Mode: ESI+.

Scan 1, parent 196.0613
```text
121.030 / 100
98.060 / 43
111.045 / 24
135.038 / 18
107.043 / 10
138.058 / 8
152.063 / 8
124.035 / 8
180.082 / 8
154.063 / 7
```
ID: Ion formula probably C9H10NO4+. This scan alone may not settle the call. Observed at 1.0 min.

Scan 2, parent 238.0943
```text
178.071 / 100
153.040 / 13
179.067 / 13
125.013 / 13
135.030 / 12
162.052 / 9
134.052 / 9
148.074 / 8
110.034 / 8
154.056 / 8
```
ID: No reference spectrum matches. No confident formula. Observed at 1.8 min.

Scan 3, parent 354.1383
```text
178.073 / 100 C7H8N5O+ (C7H12O5 lost)
149.025 / 33
238.092 / 27 C9H12N5O3+ (C5H8O3 lost)
150.025 / 7
206.071 / 5 C13H8N3+ (CH12N2O6 lost)
181.072 / 4
207.033 / 3
178.021 / 3
232.082 / 3
```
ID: Ion formula probably C14H20N5O6+. Estimated probability 0.56. Observed at 2.5 min.
Possible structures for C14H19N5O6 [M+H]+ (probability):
- COC(=O)C(C)Nc1nc2c(ncn2C2OC(CO)CC2O)c(=O)[nH]1 (in silico): 0.12
- other: 0.88

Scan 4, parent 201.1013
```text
159.090 / 100 C10H11N2+ (C2H2O lost)
132.081 / 89 C9H10N+ (C3H3NO lost)
130.064 / 45 C9H8N+ (C3H5NO lost)
142.066 / 26 C10H8N+ (C2H5NO lost)
160.079 / 22
117.057 / 17
160.101 / 13
133.083 / 10
117.042 / 8
143.066 / 8
```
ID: Ion formula probably C12H13N2O+. Estimated probability 0.68. Observed at 2.5 min.

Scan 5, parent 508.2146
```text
332.182 / 100 C17H27NNaO4+ (C6H8O6 lost)
333.188 / 19
508.213 / 12 C23H35NNaO10+ (precursor)
```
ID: C23H35NNaO10+; most likely C23H35NO10 as [M+Na]+. No structure assigned. Another ion of the same compound would help confirm this. Estimated probability 0.83. Observed at 3.4 min.

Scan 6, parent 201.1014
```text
182.060 / 100
154.065 / 82 C11H8N+ (CH5NO lost)
132.081 / 78 C9H10N+ (C3H3NO lost)
159.090 / 69
146.061 / 30
142.064 / 29 C10H8N+ (C2H5NO lost)
160.075 / 24 C10H10NO+ (C2H3N lost)
130.065 / 23 C9H8N+ (C3H5NO lost)
117.057 / 20
183.057 / 15
```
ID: C12H13N2O+; most likely C12H12N2O as [M+H]+. No structure assigned. Estimated probability 0.89. Observed at 3.4 min.
Possible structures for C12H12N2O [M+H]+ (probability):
- Harmalol, CC1=NCCc2c1[nH]c1cc(O)ccc21: 0.14
- other: 0.86

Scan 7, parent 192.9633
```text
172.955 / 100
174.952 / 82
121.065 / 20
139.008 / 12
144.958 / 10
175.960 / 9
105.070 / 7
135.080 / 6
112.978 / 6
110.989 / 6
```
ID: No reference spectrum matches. No confident formula. Precursor loses H2O to 174.952. Observed at 4.2 min.

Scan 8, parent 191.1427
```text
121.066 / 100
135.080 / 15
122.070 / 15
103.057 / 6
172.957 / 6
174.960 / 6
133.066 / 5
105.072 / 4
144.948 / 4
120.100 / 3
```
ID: Ion formula probably C13H19O+. Another ion of the same compound would help confirm this. Observed at 4.5 min.

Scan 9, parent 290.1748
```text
121.064 / 100 C8H9O+ (C9H15NO2 lost)
135.081 / 32 C9H11O+ (C8H13NO2 lost)
122.070 / 15
149.099 / 13
100.042 / 6
105.070 / 5 C8H9+ (C9H15NO3 lost)
219.164 / 4
136.087 / 3
```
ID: Ion formula probably C17H24NO3+. Another ion of the same compound would help confirm this. Estimated probability 0.68. Observed at 4.6 min.

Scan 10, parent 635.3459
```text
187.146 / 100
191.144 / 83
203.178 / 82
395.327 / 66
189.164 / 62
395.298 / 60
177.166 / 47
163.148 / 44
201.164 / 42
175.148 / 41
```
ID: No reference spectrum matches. No confident formula. Small ions: 163.148 C12H19+. Observed at 4.8 min.

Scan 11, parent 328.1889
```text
135.080 / 100 C9H11O+ (C11H15NO2 lost)
100.076 / 81 C5H10NO+
233.034 / 33
149.021 / 28
107.050 / 21 C7H7O+
310.313 / 15
310.294 / 13
136.083 / 11
152.061 / 11
251.042 / 10
```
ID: Ion formula probably C20H26NO3+. Estimated probability 0.88. Observed at 5.9 min.

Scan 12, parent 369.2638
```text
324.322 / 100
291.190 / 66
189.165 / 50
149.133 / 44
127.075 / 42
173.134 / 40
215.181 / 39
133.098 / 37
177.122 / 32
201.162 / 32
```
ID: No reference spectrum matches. No confident formula. Small ions: 149.133 C11H17+. Observed at 6.1 min.

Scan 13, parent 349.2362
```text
217.158 / 100 C15H21O+ (C6H12O3 lost)
161.097 / 28 C11H13O+ (C10H20O3 lost)
218.158 / 12
175.107 / 9
145.086 / 8 C7H13O3+
149.096 / 7 C10H13O+
201.128 / 7 C14H17O+ (C7H16O3 lost)
135.075 / 6
187.113 / 6
147.084 / 6
```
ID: C21H33O4+; most likely C21H32O4 as [M+H]+. No structure assigned. Estimated probability 0.79. Observed at 6.5 min.

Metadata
Source given for the study: animalia
Acquired on: maXis
Preparation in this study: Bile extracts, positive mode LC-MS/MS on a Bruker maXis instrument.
Material: bile
Method: positive mode LC-MS/MS, maXis
Project: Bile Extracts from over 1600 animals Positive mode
Keywords: Bile Acids, Animals, Bile Salts
